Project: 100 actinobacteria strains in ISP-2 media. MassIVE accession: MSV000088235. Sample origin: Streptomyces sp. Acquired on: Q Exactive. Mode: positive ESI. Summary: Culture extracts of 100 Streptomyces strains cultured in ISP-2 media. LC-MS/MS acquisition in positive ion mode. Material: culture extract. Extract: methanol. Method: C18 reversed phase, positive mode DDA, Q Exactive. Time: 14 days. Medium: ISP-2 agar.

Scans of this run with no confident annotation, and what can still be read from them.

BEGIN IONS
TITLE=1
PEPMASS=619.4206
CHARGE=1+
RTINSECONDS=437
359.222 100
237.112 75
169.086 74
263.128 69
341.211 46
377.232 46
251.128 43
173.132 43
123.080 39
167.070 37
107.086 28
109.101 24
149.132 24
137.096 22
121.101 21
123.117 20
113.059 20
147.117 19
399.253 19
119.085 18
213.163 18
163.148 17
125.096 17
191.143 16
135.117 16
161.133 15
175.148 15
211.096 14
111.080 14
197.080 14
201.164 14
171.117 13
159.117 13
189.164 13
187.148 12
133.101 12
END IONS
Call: Ion formula probably C36H59O8+.
Peaks:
- 399.253 C25H35O4+
- 377.232 C22H33O5+
- 359.222 C22H31O4+
- 341.211 C22H29O3+
- 263.128 C15H19O4+
- 251.128 C14H19O4+
- 237.112 C13H17O4+
- 213.163 C16H21+
- 211.096 C11H15O4+
- 201.164 C15H21+
- 197.080 C10H13O4+
- 191.143 C13H19O+
- 189.164 C14H21+
- 187.148 C14H19+
- 175.148 C13H19+
- 173.132 C13H17+
- 171.117 C13H15+
- 169.086 C9H13O3+
- 167.070 C9H11O3+
- 163.148 C12H19+
- 161.133 C12H17+
- 159.117 C12H15+
- 149.132 C11H17+
- 147.117 C11H15+
- 137.096 C9H13O+
- 135.117 C10H15+
- 133.101 C10H13+
- 125.096 C8H13O+
- 123.117 C9H15+
- 121.101 C9H13+
- 119.085 C9H11+
- 113.059 C6H9O2+
- 111.080 C7H11O+
- 109.101 C8H13+
- 107.086 C8H11+

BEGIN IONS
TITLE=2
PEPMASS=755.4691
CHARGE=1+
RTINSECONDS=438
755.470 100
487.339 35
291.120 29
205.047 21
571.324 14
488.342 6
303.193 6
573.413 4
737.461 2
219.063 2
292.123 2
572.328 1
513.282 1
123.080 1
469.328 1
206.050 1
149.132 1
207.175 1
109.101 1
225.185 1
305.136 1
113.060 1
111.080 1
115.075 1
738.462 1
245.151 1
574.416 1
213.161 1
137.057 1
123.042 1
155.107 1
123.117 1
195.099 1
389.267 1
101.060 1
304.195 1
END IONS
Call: Ion formula probably C42H68NaO10+.
Peaks:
- 755.470 precursor
- 737.461 C42H66NaO9+ (H2O lost)
- 513.282 C28H42NaO7+
- 487.339 C28H48NaO5+
- 469.328 C28H46NaO4+
- 303.193 C17H28NaO3+
- 291.120 C14H20NaO5+
- 219.063 C10H12NaO4+
- 205.047 C9H10NaO4+

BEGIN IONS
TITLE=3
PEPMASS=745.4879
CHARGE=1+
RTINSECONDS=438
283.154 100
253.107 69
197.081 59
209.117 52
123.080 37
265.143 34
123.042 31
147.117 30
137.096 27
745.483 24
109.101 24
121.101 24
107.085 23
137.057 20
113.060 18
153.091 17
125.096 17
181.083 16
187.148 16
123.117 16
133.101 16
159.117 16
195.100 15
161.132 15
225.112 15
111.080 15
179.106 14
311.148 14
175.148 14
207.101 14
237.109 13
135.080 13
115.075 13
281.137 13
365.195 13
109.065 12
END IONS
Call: By mass alone: 161.132 C12H17+, 159.117 C12H15+, 147.117 C11H15+, 137.096 C9H13O+, 135.080 C9H11O+, 133.101 C10H13+, 125.096 C8H13O+, 123.117 C9H15+, 121.101 C9H13+, 115.075 C6H11O2+, 113.060 C6H9O2+, 111.080 C7H11O+, 109.101 C8H13+, 109.065 C7H9O+, 107.085 C8H11+. Ranked ion formulas (unconfirmed): C41H70NaO10+ (100% of fragment height). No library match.

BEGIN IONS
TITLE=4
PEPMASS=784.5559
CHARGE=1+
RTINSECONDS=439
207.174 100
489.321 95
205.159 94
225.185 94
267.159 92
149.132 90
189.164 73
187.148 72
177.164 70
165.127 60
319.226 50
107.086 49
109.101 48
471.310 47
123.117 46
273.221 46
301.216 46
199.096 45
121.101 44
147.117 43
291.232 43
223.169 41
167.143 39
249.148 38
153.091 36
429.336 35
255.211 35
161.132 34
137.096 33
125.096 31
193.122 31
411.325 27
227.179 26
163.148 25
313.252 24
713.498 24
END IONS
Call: Ion formula probably C43H78NO11+.
Peaks:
- 713.498 C43H69O8+ (H9NO3 lost)
- 429.336 C28H45O3+
- 411.325 C28H43O2+
- 319.226 C20H31O3+
- 313.252 C22H33O+
- 301.216 C20H29O2+
- 291.232 C19H31O2+
- 273.221 C19H29O+
- 267.159 C15H23O4+
- 255.211 C19H27+
- 249.148 C15H21O3+
- 227.179 C17H23+
- 225.185 C14H25O2+
- 223.169 C14H23O2+
- 207.174 C14H23O+
- 205.159 C14H21O+
- 199.096 C10H15O4+
- 193.122 C12H17O2+
- 189.164 C14H21+
- 187.148 C14H19+
- 177.164 C13H21+
- 167.143 C11H19O+
- 165.127 C11H17O+
- 163.148 C12H19+
- 161.132 C12H17+
- 153.091 C9H13O2+
- 149.132 C11H17+
- 147.117 C11H15+
- 137.096 C9H13O+
- 125.096 C8H13O+
- 123.117 C9H15+
- 121.101 C9H13+
- 109.101 C8H13+
- 107.086 C8H11+

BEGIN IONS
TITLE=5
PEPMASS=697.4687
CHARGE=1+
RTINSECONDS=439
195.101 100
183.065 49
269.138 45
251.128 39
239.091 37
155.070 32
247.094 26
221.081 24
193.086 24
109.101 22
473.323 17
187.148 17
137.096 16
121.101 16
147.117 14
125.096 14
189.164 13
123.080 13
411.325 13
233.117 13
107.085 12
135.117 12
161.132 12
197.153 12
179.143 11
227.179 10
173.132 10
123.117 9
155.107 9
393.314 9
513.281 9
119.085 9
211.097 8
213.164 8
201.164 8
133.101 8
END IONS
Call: By mass alone: 173.132 C13H17+, 161.132 C12H17+, 155.107 C9H15O2+, 155.070 C8H11O3+, 147.117 C11H15+, 137.096 C9H13O+, 135.117 C10H15+, 133.101 C10H13+, 125.096 C8H13O+, 123.117 C9H15+, 121.101 C9H13+, 119.085 C9H11+, 109.101 C8H13+, 107.085 C8H11+. Formula: undetermined. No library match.

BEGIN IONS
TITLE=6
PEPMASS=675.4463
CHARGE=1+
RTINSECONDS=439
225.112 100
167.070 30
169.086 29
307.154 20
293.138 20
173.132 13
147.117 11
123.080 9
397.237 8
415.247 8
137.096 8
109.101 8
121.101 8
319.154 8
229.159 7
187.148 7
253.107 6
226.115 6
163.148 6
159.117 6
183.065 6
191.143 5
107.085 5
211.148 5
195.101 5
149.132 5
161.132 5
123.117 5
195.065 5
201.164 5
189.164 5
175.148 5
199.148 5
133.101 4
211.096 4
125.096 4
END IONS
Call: Ranked ion formulas (unconfirmed): C39H63O9+ (97% of fragment height). Top candidate: [M+H]+ of C39H62O9. Under C39H63O9+: fragments: 415.247 C25H35O5+, 397.237 C25H33O4+, 319.154 C18H23O5+, 307.154 C17H23O5+, 293.138 C16H21O5+, 253.107 C13H17O5+, 229.159 C16H21O+, 225.112 C12H17O4+, 211.148 C16H19+, 211.096 C11H15O4+, 201.164 C15H21+, 199.148 C15H19+, 195.101 C11H15O3+, 195.065 C10H11O4+, 191.143 C13H19O+, 189.164 C14H21+, 187.148 C14H19+, 183.065 C9H11O4+, 175.148 C13H19+, 173.132 C13H17+, 169.086 C9H13O3+, 167.070 C9H11O3+, 163.148 C12H19+, 161.132 C12H17+, 159.117 C12H15+, 149.132 C11H17+, 147.117 C11H15+, 137.096 C9H13O+, 133.101 C10H13+, 125.096 C8H13O+, 123.117 C9H15+, 121.101 C9H13+, 109.101 C8H13+, 107.085 C8H11+. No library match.

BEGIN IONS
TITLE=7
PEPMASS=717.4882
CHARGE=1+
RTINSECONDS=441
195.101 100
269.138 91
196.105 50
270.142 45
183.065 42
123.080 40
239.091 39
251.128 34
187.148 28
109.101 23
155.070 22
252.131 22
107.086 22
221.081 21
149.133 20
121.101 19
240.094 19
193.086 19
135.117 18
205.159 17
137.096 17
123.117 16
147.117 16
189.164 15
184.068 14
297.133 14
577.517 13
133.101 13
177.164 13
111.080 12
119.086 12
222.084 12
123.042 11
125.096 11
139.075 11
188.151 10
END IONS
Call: By mass alone: 155.070 C8H11O3+, 149.133 C11H17+, 147.117 C11H15+, 137.096 C9H13O+, 135.117 C10H15+, 133.101 C10H13+, 125.096 C8H13O+, 123.117 C9H15+, 121.101 C9H13+, 119.086 C9H11+, 111.080 C7H11O+, 109.101 C8H13+, 107.086 C8H11+. Ranked ion formulas (unconfirmed): C37H69N2O11+ (100% of fragment height). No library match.

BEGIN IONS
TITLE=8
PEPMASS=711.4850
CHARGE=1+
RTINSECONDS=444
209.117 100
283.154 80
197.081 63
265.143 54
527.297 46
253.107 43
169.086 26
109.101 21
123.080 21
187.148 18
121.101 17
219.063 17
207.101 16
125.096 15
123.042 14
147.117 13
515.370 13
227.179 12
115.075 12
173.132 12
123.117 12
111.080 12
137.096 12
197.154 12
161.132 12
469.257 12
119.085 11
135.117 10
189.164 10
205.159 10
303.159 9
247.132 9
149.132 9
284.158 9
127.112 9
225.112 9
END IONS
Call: By mass alone: 173.132 C13H17+, 161.132 C12H17+, 149.132 C11H17+, 147.117 C11H15+, 137.096 C9H13O+, 135.117 C10H15+, 127.112 C8H15O+, 125.096 C8H13O+, 123.117 C9H15+, 121.101 C9H13+, 119.085 C9H11+, 115.075 C6H11O2+, 111.080 C7H11O+, 109.101 C8H13+. Formula: undetermined. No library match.

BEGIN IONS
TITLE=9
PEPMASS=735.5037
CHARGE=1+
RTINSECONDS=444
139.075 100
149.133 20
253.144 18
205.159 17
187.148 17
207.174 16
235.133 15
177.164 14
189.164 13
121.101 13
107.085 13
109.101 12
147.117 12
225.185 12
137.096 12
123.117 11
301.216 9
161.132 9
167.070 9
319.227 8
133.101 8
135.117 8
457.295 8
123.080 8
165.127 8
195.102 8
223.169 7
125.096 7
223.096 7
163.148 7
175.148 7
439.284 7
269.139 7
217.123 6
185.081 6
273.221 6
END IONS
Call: Ion formula probably C42H71O10+. Another ion of the same compound would help confirm this.
Peaks:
- 457.295 C28H41O5+
- 319.227 C20H31O3+
- 301.216 C20H29O2+
- 273.221 C19H29O+
- 269.139 C14H21O5+
- 253.144 C14H21O4+
- 235.133 C14H19O3+
- 225.185 C14H25O2+
- 223.169 C14H23O2+
- 223.096 C12H15O4+
- 217.123 C14H17O2+
- 207.174 C14H23O+
- 205.159 C14H21O+
- 195.102 C11H15O3+
- 189.164 C14H21+
- 187.148 C14H19+
- 185.081 C9H13O4+
- 177.164 C13H21+
- 175.148 C13H19+
- 167.070 C9H11O3+
- 165.127 C11H17O+
- 163.148 C12H19+
- 161.132 C12H17+
- 149.133 C11H17+
- 147.117 C11H15+
- 139.075 C8H11O2+
- 137.096 C9H13O+
- 135.117 C10H15+
- 133.101 C10H13+
- 125.096 C8H13O+
- 123.117 C9H15+
- 121.101 C9H13+
- 109.101 C8H13+
- 107.085 C8H11+

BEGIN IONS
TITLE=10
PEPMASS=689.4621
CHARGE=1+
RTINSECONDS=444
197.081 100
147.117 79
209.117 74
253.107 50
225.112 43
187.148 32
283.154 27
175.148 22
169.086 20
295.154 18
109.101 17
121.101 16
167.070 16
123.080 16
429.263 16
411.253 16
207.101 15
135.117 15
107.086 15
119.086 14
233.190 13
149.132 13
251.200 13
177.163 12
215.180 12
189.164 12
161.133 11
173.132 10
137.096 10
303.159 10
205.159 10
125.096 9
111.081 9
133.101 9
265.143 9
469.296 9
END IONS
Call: Ion formula probably C40H65O9+.
Peaks:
- 469.296 C29H41O5+
- 429.263 C26H37O5+
- 411.253 C26H35O4+
- 303.159 C18H23O4+
- 295.154 C16H23O5+
- 283.154 C15H23O5+
- 265.143 C15H21O4+
- 253.107 C13H17O5+
- 251.200 C16H27O2+
- 233.190 C16H25O+
- 225.112 C12H17O4+
- 215.180 C16H23+
- 209.117 C12H17O3+
- 207.101 C12H15O3+
- 205.159 C14H21O+
- 197.081 C10H13O4+
- 189.164 C14H21+
- 187.148 C14H19+
- 177.163 C13H21+
- 175.148 C13H19+
- 173.132 C13H17+
- 169.086 C9H13O3+
- 167.070 C9H11O3+
- 161.133 C12H17+
- 149.132 C11H17+
- 147.117 C11H15+
- 137.096 C9H13O+
- 135.117 C10H15+
- 133.101 C10H13+
- 125.096 C8H13O+
- 121.101 C9H13+
- 119.086 C9H11+
- 111.081 C7H11O+
- 109.101 C8H13+
- 107.086 C8H11+
Chance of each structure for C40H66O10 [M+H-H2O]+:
- Aabomycin A, CCC(=O)C(C)C(O)C(C)CC(C)C1OC(=O)CC2(O)CC=C(C)C(O2)C(C)=CCCCC(OC2CC(O)C(O)C(C)O2)C=CC(C)CC1C (0.30)
- none of these (0.70)

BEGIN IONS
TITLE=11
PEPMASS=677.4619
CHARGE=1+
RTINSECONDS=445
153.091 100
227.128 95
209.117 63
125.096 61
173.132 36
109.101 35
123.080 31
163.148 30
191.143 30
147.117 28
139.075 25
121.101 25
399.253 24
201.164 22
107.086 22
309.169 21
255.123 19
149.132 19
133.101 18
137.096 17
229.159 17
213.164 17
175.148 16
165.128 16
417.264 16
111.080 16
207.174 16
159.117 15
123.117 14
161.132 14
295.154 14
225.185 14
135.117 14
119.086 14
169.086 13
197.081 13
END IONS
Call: Ranked ion formulas (unconfirmed): C39H65O9+ (100% of fragment height). Top candidate: [M+H]+ of C39H64O9. Under C39H65O9+: assigned ions: 417.264 C25H37O5+, 399.253 C25H35O4+, 309.169 C17H25O5+, 295.154 C16H23O5+, 255.123 C13H19O5+, 229.159 C16H21O+, 227.128 C12H19O4+, 225.185 C14H25O2+, 213.164 C16H21+, 209.117 C12H17O3+, 207.174 C14H23O+, 201.164 C15H21+, 197.081 C10H13O4+, 191.143 C13H19O+, 175.148 C13H19+, 173.132 C13H17+, 169.086 C9H13O3+, 165.128 C11H17O+, 163.148 C12H19+, 161.132 C12H17+, 159.117 C12H15+, 153.091 C9H13O2+, 149.132 C11H17+, 147.117 C11H15+, 139.075 C8H11O2+, 137.096 C9H13O+, 135.117 C10H15+, 133.101 C10H13+, 125.096 C8H13O+, 123.117 C9H15+, 121.101 C9H13+, 119.086 C9H11+, 111.080 C7H11O+, 109.101 C8H13+, 107.086 C8H11+. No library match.

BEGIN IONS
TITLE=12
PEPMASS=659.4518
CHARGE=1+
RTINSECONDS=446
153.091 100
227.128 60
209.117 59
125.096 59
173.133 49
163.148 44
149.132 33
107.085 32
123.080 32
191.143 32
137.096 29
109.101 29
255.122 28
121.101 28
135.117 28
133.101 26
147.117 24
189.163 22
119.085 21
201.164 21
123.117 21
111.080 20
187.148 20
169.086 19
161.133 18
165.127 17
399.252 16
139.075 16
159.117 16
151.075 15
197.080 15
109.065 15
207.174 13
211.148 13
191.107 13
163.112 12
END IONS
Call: Ranked ion formulas (unconfirmed): C39H63O8+ (100% of fragment height). Top candidate: [M+H]+ of C39H62O8. Under C39H63O8+: fragments: 399.252 C25H35O4+, 255.122 C13H19O5+, 227.128 C12H19O4+, 211.148 C16H19+, 209.117 C12H17O3+, 207.174 C14H23O+, 201.164 C15H21+, 197.080 C10H13O4+, 191.143 C13H19O+, 191.107 C12H15O2+, 189.163 C14H21+, 187.148 C14H19+, 173.133 C13H17+, 169.086 C9H13O3+, 165.127 C11H17O+, 163.148 C12H19+, 163.112 C11H15O+, 161.133 C12H17+, 159.117 C12H15+, 153.091 C9H13O2+, 151.075 C9H11O2+, 149.132 C11H17+, 147.117 C11H15+, 139.075 C8H11O2+, 137.096 C9H13O+, 135.117 C10H15+, 133.101 C10H13+, 125.096 C8H13O+, 123.117 C9H15+, 121.101 C9H13+, 119.085 C9H11+, 111.080 C7H11O+, 109.101 C8H13+, 109.065 C7H9O+, 107.085 C8H11+. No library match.

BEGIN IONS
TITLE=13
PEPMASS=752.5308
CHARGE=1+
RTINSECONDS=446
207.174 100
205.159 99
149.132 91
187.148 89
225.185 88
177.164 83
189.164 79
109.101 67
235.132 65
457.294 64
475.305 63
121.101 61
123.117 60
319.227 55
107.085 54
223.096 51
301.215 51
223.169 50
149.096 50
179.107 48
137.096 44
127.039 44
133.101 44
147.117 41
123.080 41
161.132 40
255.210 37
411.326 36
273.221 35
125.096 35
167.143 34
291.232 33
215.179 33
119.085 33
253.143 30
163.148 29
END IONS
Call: Ion C42H74NO10+, likely [M+NH4]+ of C42H70O10; structure open.
Peaks:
- 475.305 C28H43O6+
- 411.326 C28H43O2+
- 319.227 C20H31O3+
- 301.215 C20H29O2+
- 291.232 C19H31O2+
- 273.221 C19H29O+
- 255.210 C19H27+
- 253.143 C14H21O4+
- 235.132 C14H19O3+
- 225.185 C14H25O2+
- 223.169 C14H23O2+
- 223.096 C12H15O4+
- 215.179 C16H23+
- 207.174 C14H23O+
- 205.159 C14H21O+
- 189.164 C14H21+
- 187.148 C14H19+
- 179.107 C11H15O2+
- 177.164 C13H21+
- 167.143 C11H19O+
- 163.148 C12H19+
- 161.132 C12H17+
- 149.132 C11H17+
- 149.096 C10H13O+
- 147.117 C11H15+
- 137.096 C9H13O+
- 133.101 C10H13+
- 127.039 C6H7O3+
- 125.096 C8H13O+
- 123.117 C9H15+
- 121.101 C9H13+
- 119.085 C9H11+
- 109.101 C8H13+
- 107.085 C8H11+

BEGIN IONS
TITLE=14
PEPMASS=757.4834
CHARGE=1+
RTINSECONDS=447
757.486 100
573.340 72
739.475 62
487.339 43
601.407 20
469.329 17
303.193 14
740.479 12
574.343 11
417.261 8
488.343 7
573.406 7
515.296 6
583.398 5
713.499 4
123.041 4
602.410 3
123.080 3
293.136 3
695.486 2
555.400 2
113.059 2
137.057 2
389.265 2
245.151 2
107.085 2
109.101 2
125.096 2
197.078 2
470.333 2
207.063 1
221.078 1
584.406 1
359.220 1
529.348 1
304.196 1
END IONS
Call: Ion formula probably C42H70NaO10+. Another ion of the same compound would help confirm this.
Peaks:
- 757.486 precursor
- 739.475 C42H68NaO9+ (H2O lost)
- 515.296 C28H44NaO7+
- 487.339 C28H48NaO5+
- 417.261 C23H38NaO5+
- 303.193 C17H28NaO3+
- 123.041 C5H8NaO2+

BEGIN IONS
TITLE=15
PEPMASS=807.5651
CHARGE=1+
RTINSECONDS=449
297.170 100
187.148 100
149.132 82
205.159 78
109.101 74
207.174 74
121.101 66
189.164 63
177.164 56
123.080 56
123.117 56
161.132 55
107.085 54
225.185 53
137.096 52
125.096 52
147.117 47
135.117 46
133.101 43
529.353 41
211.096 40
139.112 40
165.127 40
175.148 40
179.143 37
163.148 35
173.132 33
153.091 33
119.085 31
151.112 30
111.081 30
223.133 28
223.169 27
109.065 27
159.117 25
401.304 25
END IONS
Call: By mass alone: 173.132 C13H17+, 165.127 C11H17O+, 163.148 C12H19+, 161.132 C12H17+, 159.117 C12H15+, 153.091 C9H13O2+, 151.112 C10H15O+, 149.132 C11H17+, 147.117 C11H15+, 139.112 C9H15O+, 137.096 C9H13O+, 135.117 C10H15+, 133.101 C10H13+, 125.096 C8H13O+, 123.117 C9H15+, 121.101 C9H13+, 119.085 C9H11+, 111.081 C7H11O+, 109.101 C8H13+, 109.065 C7H9O+, 107.085 C8H11+. Formula: undetermined. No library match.
